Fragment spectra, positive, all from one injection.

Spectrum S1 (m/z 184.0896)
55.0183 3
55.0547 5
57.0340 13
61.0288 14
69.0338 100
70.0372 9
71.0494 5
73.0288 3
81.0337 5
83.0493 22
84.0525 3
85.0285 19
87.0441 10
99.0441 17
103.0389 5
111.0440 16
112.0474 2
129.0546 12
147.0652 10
[M+H]+ of C6H14O6; probably Mannitol, OCC(O)C(O)C(O)C(O)CO or a near isomer. What was isolated is the M+1 isotope of that ion. It comes off at 6 s.

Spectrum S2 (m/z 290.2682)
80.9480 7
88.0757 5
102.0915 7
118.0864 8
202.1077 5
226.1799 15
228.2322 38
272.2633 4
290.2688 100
By mass alone: 118.0864 C5H12NO2+, 102.0915 C5H12NO+, 88.0757 C4H10NO+. It comes off at 94 s.

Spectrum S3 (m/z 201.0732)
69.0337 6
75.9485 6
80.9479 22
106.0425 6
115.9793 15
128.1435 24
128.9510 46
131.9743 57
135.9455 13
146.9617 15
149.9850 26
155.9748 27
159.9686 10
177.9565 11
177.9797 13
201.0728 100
Likely inorganic or metal-containing ion. It comes off at 95 s.

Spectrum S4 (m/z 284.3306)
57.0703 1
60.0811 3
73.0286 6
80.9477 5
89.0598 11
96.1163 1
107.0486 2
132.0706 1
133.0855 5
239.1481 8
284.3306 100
By mass alone: 73.0286 C3H5O2+, 60.0811 C3H10N+, 57.0703 C4H9+. It comes off at 112 s.

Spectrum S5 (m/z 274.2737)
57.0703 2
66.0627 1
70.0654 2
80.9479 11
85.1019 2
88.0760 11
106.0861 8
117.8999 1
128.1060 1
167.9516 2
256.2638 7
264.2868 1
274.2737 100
Ion formula C16H36NO2+; adduct and structure open. Likely class: Fatty Acyls. It comes off at 137 s.
Annotated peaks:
  57.0703 = C4H9+
  85.1019 = C6H13+
  256.2638 = C16H34NO+
  274.2737 = C16H36NO2+ (precursor)

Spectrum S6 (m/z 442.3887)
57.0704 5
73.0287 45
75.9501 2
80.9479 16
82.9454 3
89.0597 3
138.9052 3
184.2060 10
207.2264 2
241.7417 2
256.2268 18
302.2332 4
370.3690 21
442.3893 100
Best ion formula, uncertain: C26H52NO4+. This scan alone may not settle the call. It comes off at 147 s.
Annotated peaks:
  57.0704 = C4H9+
  73.0287 = C3H5O2+
  184.2060 = C12H26N+
  256.2268 = C15H30NO2+
  302.2332 = C16H32NO4+
  370.3690 = C23H48NO2+
  442.3893 = C26H52NO4+ (precursor)

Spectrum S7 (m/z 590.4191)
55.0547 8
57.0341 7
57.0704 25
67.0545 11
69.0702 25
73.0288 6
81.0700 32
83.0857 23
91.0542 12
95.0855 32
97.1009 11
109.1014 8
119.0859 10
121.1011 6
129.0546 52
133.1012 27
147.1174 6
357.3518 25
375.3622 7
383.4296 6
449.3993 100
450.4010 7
Best ion formula, uncertain: C31H61NO7P+. Likely class: Glycerophospholipids. It comes off at 153 s.
Annotated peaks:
  55.0547 = C4H7+
  57.0341 = C3H5O+
  57.0704 = C4H9+
  67.0545 = C5H7+
  69.0702 = C5H9+
  73.0288 = C3H5O2+
  81.0700 = C6H9+
  83.0857 = C6H11+
  91.0542 = C7H7+
  95.0855 = C7H11+
  97.1009 = C7H13+
  109.1014 = C8H13+
  119.0859 = C9H11+
  121.1011 = C9H13+
  129.0546 = C6H9O3+
  133.1012 = C10H13+
  147.1174 = C11H15+
  357.3518 = C26H45+
  375.3622 = C26H47O+
  449.3993 = C29H53O3+

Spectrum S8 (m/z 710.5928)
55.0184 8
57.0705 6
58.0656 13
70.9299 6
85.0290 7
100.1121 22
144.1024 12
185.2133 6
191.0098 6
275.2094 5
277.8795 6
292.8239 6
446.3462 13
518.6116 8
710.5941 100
Best ion formula, uncertain: C42H80NO7+. It comes off at 154 s.
Annotated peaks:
  55.0184 = C3H3O+
  57.0705 = C4H9+
  58.0656 = C3H8N+
  85.0290 = C4H5O2+
  100.1121 = C6H14N+
  144.1024 = C7H14NO2+
  710.5941 = C42H80NO7+ (precursor)

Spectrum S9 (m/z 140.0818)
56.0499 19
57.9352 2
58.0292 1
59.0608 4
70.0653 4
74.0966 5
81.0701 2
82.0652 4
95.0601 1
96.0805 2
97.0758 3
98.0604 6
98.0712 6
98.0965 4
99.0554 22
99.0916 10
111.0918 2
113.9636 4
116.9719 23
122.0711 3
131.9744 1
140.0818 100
Ion formula C6H10N3O+; adduct and structure open. It comes off at 162 s.
Annotated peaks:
  56.0499 = C3H6N+
  58.0292 = C2H4NO+
  59.0608 = C2H7N2+
  70.0653 = C4H8N+
  82.0652 = C5H8N+
  95.0601 = C5H7N2+
  97.0758 = C5H9N2+
  98.0604 = C5H8NO+
  98.0712 = C4H8N3+
  99.0554 = C4H7N2O+
  122.0711 = C6H8N3+
  140.0818 = C6H10N3O+ (precursor)

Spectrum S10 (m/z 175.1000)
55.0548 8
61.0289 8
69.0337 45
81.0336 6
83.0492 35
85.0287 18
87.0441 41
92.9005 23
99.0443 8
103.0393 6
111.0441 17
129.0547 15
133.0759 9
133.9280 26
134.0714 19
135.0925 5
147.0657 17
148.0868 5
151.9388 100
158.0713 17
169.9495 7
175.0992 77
By mass alone: 55.0548 C4H7+. It comes off at 164 s.

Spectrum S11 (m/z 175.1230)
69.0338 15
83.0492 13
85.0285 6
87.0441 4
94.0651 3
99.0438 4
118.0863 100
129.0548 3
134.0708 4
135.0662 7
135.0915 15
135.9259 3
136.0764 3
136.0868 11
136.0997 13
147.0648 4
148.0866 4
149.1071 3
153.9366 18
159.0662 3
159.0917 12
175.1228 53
Best ion formula, uncertain: C11H15N2+. This spectrum alone may not be enough to confirm it. Much of the strong signal is not assigned to this ion. It comes off at 169 s.

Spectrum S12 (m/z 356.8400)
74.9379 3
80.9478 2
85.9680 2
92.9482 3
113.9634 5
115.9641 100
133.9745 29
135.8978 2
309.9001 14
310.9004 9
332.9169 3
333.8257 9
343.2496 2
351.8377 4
Likely inorganic or metal-containing ion. It comes off at 174 s.

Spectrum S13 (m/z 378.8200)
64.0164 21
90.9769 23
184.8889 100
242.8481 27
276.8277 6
Likely inorganic or metal-containing ion. It comes off at 175 s.

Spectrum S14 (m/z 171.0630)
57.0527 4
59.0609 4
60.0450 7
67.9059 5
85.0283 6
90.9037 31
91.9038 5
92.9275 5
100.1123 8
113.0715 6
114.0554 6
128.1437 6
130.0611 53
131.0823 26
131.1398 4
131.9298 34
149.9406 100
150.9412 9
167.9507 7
By mass alone: 114.0554 C5H8NO2+, 113.0715 C5H9N2O+. It comes off at 178 s.

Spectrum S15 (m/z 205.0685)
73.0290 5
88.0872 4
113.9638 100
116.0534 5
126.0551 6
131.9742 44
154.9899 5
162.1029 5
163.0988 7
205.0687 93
By mass alone: 126.0551 C6H8NO2+. It comes off at 184 s.

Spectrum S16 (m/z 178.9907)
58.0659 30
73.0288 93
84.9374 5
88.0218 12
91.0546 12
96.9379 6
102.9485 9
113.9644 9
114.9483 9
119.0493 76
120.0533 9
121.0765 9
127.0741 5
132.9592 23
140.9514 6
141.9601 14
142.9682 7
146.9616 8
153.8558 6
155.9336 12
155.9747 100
Probably not a sample metabolite as such: iron adduct ion, FeC6H7N2O+. It comes off at 185 s.

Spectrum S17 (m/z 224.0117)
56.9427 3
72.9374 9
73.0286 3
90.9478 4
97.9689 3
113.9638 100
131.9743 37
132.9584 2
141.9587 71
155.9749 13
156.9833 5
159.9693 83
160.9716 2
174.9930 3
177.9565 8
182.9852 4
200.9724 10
Likely inorganic or metal-containing ion. It comes off at 200 s.

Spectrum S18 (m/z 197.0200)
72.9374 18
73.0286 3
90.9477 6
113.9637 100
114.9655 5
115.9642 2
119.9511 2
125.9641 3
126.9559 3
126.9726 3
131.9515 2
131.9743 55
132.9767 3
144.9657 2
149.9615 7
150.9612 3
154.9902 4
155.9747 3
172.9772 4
Likely inorganic or metal-containing ion. It comes off at 201 s.

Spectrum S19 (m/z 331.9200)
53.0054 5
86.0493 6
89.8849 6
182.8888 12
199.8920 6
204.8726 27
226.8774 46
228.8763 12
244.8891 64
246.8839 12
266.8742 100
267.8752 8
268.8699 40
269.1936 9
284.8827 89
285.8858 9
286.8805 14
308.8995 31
Likely inorganic or metal-containing ion. It comes off at 204 s.

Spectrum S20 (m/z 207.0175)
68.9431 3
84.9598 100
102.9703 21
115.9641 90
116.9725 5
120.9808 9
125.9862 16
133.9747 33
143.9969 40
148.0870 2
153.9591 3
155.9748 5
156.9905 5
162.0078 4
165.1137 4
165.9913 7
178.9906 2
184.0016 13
Likely inorganic or metal-containing ion. It comes off at 206 s.

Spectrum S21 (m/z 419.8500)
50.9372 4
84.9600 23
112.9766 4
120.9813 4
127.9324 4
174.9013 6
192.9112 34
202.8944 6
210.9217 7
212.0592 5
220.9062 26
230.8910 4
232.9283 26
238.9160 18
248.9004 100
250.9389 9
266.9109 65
Likely inorganic or metal-containing ion. It comes off at 209 s.

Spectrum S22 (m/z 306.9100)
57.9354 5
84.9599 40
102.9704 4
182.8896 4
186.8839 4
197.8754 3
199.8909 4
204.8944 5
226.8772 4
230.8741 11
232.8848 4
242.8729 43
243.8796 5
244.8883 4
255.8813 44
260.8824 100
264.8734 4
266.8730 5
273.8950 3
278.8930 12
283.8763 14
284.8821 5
Likely inorganic or metal-containing ion. It comes off at 209 s.

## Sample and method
MS platform: Q Exactive
Run type: blank
Method: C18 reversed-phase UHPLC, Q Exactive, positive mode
Study: EMP 500 Metabolomics
